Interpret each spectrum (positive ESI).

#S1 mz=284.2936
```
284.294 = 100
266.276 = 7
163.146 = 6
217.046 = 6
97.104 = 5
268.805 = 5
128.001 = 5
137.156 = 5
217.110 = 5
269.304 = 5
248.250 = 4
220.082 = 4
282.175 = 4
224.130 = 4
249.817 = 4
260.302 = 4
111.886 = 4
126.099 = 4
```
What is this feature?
Ion formula probably C18H38NO+. This scan alone may not settle the call. Eluted at 10.4 min.

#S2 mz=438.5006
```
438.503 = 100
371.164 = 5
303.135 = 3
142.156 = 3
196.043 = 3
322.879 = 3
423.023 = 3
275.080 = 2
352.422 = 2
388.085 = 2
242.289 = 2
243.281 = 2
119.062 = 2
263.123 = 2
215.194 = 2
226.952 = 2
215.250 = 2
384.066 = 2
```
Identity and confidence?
Ion formula probably C30H64N+. This scan alone may not settle the call. Eluted at 10.6 min.

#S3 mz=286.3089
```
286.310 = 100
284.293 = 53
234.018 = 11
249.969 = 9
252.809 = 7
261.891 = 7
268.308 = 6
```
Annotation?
Composition C18H40NO+; not identified further. This scan alone may not settle the call. Eluted at 10.6 min.

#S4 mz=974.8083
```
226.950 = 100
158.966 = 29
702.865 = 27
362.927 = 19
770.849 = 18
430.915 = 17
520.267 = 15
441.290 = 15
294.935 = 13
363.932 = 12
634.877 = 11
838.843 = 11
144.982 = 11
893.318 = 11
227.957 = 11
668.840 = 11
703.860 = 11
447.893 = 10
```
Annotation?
Ion formula probably C63H108NO6+. This scan alone may not settle the call. Much of the strong signal is not assigned to this ion. Eluted at 10.7 min.

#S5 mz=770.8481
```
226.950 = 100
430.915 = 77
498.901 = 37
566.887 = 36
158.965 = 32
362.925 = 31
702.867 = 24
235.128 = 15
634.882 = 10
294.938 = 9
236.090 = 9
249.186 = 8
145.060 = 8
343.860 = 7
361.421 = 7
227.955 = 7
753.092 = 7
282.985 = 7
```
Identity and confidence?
Likely salt cluster ion: C11H7O18F6Na10+. This scan alone may not settle the call. Estimated probability 0.88. Eluted at 10.7 min.

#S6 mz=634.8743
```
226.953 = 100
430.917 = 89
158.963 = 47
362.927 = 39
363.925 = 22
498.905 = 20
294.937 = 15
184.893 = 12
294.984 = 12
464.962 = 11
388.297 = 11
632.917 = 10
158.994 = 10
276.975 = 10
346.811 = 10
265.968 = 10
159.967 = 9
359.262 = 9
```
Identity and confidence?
Likely inorganic or metal-containing ion. This scan alone may not settle the call. Estimated probability 0.72. Eluted at 10.8 min.

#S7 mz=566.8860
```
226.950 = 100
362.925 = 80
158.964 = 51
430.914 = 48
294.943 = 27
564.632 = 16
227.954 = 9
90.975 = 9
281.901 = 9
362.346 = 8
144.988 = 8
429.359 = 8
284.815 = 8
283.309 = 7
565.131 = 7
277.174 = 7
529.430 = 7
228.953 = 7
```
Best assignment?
Likely inorganic or metal-containing ion. Estimated probability 0.80. Eluted at 11.0 min.

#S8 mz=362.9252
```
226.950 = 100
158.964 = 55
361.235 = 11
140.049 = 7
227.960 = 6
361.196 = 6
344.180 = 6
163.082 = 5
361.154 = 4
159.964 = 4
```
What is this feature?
Likely inorganic or metal-containing ion. Estimated probability 0.80. Eluted at 11.0 min.

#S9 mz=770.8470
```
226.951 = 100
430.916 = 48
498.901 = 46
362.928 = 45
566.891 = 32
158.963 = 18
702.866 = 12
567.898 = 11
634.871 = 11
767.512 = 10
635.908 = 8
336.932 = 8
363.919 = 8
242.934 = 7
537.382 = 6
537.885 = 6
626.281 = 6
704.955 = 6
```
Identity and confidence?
Likely salt cluster ion: C11H7O18F6Na10+. Estimated probability 0.90. Eluted at 11.3 min.

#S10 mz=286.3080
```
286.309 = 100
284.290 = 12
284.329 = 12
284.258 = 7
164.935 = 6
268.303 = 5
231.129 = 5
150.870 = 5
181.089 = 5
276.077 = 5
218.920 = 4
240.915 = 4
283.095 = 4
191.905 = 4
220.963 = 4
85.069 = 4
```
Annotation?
Ion formula probably C18H40NO+. This scan alone may not settle the call. Eluted at 11.3 min.

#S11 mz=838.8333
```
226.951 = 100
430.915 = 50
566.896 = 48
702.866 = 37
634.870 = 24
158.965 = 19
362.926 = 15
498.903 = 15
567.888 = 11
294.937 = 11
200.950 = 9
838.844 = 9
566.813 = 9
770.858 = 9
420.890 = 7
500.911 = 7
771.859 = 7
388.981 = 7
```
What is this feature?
Likely salt cluster ion: C12H8O20F6Na11+. Estimated probability 0.77. Eluted at 11.3 min.

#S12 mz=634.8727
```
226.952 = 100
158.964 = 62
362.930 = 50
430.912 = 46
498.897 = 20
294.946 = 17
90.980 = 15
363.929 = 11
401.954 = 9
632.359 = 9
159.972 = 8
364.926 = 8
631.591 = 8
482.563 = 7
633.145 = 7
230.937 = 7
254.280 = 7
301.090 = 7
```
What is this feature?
Likely inorganic or metal-containing ion. Estimated probability 0.80. Eluted at 11.3 min.

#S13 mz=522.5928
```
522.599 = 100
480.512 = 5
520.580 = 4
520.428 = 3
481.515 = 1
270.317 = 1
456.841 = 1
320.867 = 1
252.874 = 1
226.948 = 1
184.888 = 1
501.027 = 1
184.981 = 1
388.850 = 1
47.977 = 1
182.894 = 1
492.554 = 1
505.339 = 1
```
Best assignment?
Ion formula probably C36H76N+. This scan alone may not settle the call. Eluted at 11.4 min.

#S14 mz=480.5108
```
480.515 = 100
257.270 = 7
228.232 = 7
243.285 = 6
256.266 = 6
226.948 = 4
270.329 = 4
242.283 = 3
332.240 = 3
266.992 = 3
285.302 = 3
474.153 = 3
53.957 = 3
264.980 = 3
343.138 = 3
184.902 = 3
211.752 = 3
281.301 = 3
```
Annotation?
Ion formula probably C32H66NO+. This scan alone may not settle the call. Eluted at 11.4 min.

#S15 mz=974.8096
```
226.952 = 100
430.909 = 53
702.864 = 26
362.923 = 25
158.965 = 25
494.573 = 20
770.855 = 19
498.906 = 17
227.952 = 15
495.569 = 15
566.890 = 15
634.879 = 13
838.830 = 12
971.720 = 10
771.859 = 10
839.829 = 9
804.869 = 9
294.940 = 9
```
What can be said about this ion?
Ion formula probably C63H108NO6+. This scan alone may not settle the call. Much of the strong signal is not assigned to this ion. Eluted at 11.7 min.

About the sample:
Sample origin: Cyanobacteria
MS platform: maXis
Preparation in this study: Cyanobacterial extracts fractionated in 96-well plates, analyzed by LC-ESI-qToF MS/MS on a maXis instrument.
Method: LC-ESI-qToF MS/MS, maXis
Study: Cyanobacteria
MassIVE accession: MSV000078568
